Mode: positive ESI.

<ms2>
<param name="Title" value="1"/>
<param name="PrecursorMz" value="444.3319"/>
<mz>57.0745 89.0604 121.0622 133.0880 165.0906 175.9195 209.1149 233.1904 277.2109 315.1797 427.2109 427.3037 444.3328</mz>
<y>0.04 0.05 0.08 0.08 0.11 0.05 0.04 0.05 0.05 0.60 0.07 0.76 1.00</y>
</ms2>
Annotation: Likely CC(C)(C)CC(C)(C)c1ccc(OCCOCCOCCOCCOCCO)cc1 (C24H42O6, [M+NH4]+). Likely class: Benzene and substituted derivatives. Confidence 0.76. It comes off at 77 s.
Fragment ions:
  165.0906 C10H13O2+
  233.1904 C16H25O+
  315.1797 C16H27O6+
  427.3037 C24H43O6+ loss of NH3
  444.3328 precursor
Structure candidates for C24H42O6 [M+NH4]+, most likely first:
  0.76 CC(C)(C)CC(C)(C)c1ccc(OCCOCCOCCOCCOCCO)cc1
  0.24 something else

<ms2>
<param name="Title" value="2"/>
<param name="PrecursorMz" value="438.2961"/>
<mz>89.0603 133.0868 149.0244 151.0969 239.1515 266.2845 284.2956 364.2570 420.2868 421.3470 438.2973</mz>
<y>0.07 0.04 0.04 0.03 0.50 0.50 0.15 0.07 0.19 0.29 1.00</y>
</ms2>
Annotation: Tentative composition C21H45NO6P+. Confidence 0.53. It comes off at 125 s.
Fragment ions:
  149.0244 C8H5O3+
  239.1515 C13H21NO3+•
  266.2845 C18H36N+
  284.2956 C18H38NO+
  420.2868 C21H43NO5P+ loss of H2O
  438.2973 precursor

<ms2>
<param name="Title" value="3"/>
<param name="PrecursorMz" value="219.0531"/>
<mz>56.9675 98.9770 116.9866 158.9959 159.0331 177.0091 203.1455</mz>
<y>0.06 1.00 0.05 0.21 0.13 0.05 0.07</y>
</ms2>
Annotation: Likely metal adduct ion. Confidence 0.60. It comes off at 124 s.

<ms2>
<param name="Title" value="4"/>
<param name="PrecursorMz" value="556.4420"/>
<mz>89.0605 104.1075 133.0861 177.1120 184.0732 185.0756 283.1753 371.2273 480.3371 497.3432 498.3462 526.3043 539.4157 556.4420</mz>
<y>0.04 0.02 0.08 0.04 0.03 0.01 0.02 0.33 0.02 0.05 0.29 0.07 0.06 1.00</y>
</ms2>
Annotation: [M+NH4]+ of C28H58O9; a weak lead is Octaethylene glycol monododecyl ether, CCCCCCCCCCCCOCCOCCOCCOCCOCCOCCOCCOCCO or something close to it. Likely class: Organooxygen compounds. Confidence 0.60. It comes off at 103 s.
Fragment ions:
  89.0605 C4H9O2+
  133.0861 C6H13O3+
  177.1120 C8H17O4+
  283.1753 C12H27O7+
  371.2273 C16H35O9+
  539.4157 C28H59O9+ loss of NH3
  556.4420 precursor
Structure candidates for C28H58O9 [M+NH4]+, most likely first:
  0.60 Octaethylene glycol monododecyl ether, CCCCCCCCCCCCOCCOCCOCCOCCOCCOCCOCCOCCO
  0.04 CCCCCCCCCCC(C)OCCOCCOCCOCCOCCOCCOCCOCCO (in silico)
  0.36 something else

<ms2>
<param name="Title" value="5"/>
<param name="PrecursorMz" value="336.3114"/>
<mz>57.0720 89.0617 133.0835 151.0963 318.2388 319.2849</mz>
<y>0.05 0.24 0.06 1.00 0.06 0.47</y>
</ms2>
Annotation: [M+NH4]+ of C18H38O4; probably Triethylene Glycol Monododecyl Ether, CCCCCCCCCCCCOCCOCCOCCO or a near isomer. Likely class: Organooxygen compounds. A better scan would help confirm this. Confidence 0.73. It comes off at 117 s.
Fragment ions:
  151.0963 C6H15O4+
  319.2849 C18H39O4+ loss of NH3
Structure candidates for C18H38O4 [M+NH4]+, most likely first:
  0.73 Triethylene Glycol Monododecyl Ether, CCCCCCCCCCCCOCCOCCOCCO
  0.03 2-[2-[2-(10-methylundecoxy)ethoxy]ethoxy]ethanol, CC(C)CCCCCCCCCOCCOCCOCCO
  0.24 something else

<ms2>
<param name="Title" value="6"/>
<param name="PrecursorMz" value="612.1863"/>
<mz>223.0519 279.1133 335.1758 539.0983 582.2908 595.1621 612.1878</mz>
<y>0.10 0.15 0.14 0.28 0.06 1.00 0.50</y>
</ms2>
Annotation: Precursor loses NH3 to 595.1621. Ranked ion formulas (unconfirmed): C22H34N3O17+ (87% of fragment height). If C22H34N3O17+: assigned ions: 595.1621 C22H31N2O17+, 539.0983 C18H23N2O17+, 335.1758 C21H23N2O2+, 279.1133 C17H15N2O2+, 223.0519 C13H7N2O2+. It comes off at 78 s.

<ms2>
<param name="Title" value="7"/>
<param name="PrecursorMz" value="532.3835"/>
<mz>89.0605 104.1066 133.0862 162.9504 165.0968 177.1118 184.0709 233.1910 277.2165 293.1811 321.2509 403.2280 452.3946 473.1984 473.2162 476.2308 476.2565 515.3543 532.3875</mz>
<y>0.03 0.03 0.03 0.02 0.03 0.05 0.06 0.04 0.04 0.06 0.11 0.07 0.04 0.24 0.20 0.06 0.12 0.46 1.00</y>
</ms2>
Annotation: The ion is C28H54NO8+. A better scan would help confirm this. It comes off at 75 s.

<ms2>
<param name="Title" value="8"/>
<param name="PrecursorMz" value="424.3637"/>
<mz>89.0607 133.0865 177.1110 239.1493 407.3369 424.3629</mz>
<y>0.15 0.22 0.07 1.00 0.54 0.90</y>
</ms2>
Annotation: [M+NH4]+ of C22H46O6; probably Laureth-5, CCCCCCCCCCCCOCCOCCOCCOCCOCCO or a near isomer. Likely class: Organooxygen compounds. Confidence 0.78. It comes off at 109 s.
Fragment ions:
  239.1493 C10H23O6+
  407.3369 C22H47O6+ loss of NH3
  424.3629 precursor
Structure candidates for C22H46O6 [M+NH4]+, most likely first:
  0.78 Laureth-5, CCCCCCCCCCCCOCCOCCOCCOCCOCCO
  0.04 CCCCCCCCCCC(C)OCCOCCOCCOCCOCCO
  0.18 something else

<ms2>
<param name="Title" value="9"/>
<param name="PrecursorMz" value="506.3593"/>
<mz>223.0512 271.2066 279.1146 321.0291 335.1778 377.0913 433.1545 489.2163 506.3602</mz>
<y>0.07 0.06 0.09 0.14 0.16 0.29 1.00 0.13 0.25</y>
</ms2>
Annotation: Tentative composition C26H53NO6P+. Much of the strong signal is not assigned to this ion. It comes off at 128 s.

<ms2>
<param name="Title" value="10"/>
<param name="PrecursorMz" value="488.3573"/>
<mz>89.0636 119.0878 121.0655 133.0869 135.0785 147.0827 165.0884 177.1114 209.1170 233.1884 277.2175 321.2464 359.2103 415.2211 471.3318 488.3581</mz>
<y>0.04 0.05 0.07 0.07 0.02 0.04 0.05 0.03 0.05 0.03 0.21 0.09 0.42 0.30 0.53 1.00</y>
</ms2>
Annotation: The ion is C26H50NO7+. A better scan would help confirm this. It comes off at 75 s.

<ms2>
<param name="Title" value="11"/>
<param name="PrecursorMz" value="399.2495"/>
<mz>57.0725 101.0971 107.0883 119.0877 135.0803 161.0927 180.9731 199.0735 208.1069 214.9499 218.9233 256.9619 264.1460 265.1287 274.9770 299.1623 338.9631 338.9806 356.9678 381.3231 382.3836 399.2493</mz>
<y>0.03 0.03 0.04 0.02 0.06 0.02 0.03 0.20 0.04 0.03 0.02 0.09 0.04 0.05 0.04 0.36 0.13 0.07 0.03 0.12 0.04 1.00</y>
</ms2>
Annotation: [M+H]+ of C18H39O7P; a weak lead is Tri(butoxyethyl)phosphate, CCCCOCCOP(=O)(OCCOCCCC)OCCOCCCC or something close to it. Likely class: Organic phosphoric acids and derivatives. Confidence 0.70. It comes off at 77 s.
Fragment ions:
  101.0971 C6H13O+
  135.0803 C9H11O+
  199.0735 C6H16O5P+
  299.1623 C12H28O6P+
  399.2493 precursor
Structure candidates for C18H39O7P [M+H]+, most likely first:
  0.65 Tri(butoxyethyl)phosphate, CCCCOCCOP(=O)(OCCOCCCC)OCCOCCCC
  0.09 tris[1-(2-methylpropoxy)ethyl] phosphate, CC(C)COC(C)OP(=O)(OC(C)OCC(C)C)OC(C)OCC(C)C
  0.26 something else

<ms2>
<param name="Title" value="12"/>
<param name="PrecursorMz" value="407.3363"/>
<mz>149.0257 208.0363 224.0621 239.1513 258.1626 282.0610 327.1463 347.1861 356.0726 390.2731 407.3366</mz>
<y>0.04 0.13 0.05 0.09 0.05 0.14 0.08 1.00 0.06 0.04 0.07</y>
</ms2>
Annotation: Tentative composition C22H47O6+. A better scan would help confirm this. Much of the strong signal is not assigned to this ion. It comes off at 109 s.

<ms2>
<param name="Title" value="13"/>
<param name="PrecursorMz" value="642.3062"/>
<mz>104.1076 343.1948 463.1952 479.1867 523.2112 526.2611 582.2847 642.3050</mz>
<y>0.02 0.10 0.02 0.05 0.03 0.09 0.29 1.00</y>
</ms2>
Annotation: [2M+NH4]+ of C19H20O4; a weak lead is Benzyl butyl phthalate, CCCCOC(=O)c1ccccc1C(=O)OCc1ccccc1 or something close to it. This ion alone may not settle the call. Confidence 0.61. It comes off at 81 s.
Fragment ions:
  104.1076 C5H14NO+
  343.1948 C24H25NO+•
  479.1867 C31H27O5+
  523.2112 C33H31O6+
  526.2611 C33H36NO5+
  582.2847 C36H40NO6+ loss of C2H4O2
  642.3050 precursor

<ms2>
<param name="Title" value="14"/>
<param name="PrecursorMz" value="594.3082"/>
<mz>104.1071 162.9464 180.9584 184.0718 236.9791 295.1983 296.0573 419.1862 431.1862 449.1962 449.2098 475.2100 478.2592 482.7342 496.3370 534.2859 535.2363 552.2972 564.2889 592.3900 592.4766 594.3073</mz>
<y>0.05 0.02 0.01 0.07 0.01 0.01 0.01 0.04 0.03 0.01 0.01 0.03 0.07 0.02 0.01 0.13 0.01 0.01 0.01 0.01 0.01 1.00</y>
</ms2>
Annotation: Precursor loses C2H4O2 to 534.2859. Fragments with one fitting formula: 104.1071 C5H14NO+. It comes off at 103 s.

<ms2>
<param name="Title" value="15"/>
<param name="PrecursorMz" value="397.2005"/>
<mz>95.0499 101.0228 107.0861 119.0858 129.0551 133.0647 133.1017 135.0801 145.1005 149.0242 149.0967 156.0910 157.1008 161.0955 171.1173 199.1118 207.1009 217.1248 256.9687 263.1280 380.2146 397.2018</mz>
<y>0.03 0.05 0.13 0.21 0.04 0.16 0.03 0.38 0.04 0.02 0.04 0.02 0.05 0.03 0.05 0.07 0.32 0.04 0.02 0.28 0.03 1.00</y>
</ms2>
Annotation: Tentative composition C24H29O5+. Confidence 0.58. It comes off at 76 s.
Fragment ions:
  95.0499 C6H7O+
  101.0228 C4H5O3+
  107.0861 C8H11+
  119.0858 C9H11+
  129.0551 C6H9O3+
  133.0647 C9H9O+
  133.1017 C10H13+
  135.0801 C9H11O+
  145.1005 C11H13+
  149.0242 C8H5O3+
  149.0967 C10H13O+
  157.1008 C12H13+
  161.0955 C11H13O+
  171.1173 C13H15+
  199.1118 C14H15O+
  207.1009 C12H15O3+
  263.1280 C15H19O4+
  397.2018 precursor
Structure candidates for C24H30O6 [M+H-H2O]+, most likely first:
  0.10 Dimethyldibenzylidene sorbitol, Cc1ccc(C2OC3COC(c4ccc(C)c(C)c4)OC3C(C(O)CO)O2)cc1C
  0.03 Cc1cc(C)cc(C2OC3COC(c4cc(C)cc(C)c4)OC3C(C(O)CO)O2)c1
  0.87 something else

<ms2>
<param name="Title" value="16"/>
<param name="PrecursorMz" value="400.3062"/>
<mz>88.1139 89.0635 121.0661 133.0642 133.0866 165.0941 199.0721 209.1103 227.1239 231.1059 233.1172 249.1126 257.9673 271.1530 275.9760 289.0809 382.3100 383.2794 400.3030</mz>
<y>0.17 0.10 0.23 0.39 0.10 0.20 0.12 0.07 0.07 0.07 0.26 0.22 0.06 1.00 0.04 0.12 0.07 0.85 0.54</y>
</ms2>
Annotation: Precursor loses NH3 to 383.2794. Ranked ion formulas (unconfirmed): C22H42NO5+ (35% of fragment height). If C22H42NO5+: fragment formulas: 383.2794 C22H39O5+, 271.1530 C14H23O5+, 133.0642 C9H9O+. It comes off at 79 s.

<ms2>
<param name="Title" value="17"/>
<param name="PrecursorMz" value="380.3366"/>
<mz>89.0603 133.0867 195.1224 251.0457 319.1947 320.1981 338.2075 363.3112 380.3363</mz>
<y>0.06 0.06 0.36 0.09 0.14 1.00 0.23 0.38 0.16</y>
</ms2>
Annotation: The ion is C20H46NO5+. A better scan would help confirm this. Much of the strong signal is not assigned to this ion. It comes off at 116 s.

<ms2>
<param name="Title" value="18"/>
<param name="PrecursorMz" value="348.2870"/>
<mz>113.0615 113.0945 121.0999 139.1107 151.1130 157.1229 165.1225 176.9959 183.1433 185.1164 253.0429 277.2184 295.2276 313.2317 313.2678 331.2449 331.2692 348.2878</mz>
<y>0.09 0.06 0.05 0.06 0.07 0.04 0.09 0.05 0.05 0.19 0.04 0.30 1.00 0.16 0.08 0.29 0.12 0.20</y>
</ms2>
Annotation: Tentative composition C22H38NO2+. A better scan would help confirm this. It comes off at 124 s.

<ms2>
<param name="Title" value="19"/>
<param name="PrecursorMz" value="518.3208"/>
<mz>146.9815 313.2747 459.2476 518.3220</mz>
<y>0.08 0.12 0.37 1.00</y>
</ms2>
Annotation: Tentatively the lipid LPC 16:0 (C24H50NO7P, [M+Na]+). Confidence 0.63. It comes off at 94 s.
Fragment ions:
  146.9815 C2H5NaO4P+
  313.2747 C19H37O3+
  459.2476 C21H41NaO7P+ loss of C3H9N
  518.3220 precursor

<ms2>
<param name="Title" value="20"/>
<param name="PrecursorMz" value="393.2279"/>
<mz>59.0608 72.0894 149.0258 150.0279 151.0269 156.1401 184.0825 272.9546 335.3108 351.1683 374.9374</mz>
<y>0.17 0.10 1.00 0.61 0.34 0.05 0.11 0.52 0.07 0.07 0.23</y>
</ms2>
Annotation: The ion is C22H33O6+. A better scan would help confirm this. Much of the strong signal is not assigned to this ion. It comes off at 120 s.

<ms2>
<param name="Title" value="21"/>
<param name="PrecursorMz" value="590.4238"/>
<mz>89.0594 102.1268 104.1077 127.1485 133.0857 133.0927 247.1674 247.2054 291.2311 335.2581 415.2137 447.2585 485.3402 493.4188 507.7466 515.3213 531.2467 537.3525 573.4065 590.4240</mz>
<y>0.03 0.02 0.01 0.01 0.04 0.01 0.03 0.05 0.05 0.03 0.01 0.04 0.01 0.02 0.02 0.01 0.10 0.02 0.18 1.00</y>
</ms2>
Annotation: Tentative composition C31H60NO9+. A better scan would help confirm this. It comes off at 93 s.

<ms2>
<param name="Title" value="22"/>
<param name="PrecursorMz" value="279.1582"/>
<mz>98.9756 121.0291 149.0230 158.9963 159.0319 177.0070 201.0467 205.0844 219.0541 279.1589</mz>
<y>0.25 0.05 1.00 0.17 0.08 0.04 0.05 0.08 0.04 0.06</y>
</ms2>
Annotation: Reads as calcium adduct ion (CaC10H27N2O4+). Confidence 0.73. It comes off at 74 s.

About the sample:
Organism or sample type: Rattus norvegicus
Material: plasma
Genotype: low capacity runner
Feeding state: Fed
Treatment: ad libitum feeding
Time: 52 weeks of diet
Method: reversed phase LC-QTOF
Title: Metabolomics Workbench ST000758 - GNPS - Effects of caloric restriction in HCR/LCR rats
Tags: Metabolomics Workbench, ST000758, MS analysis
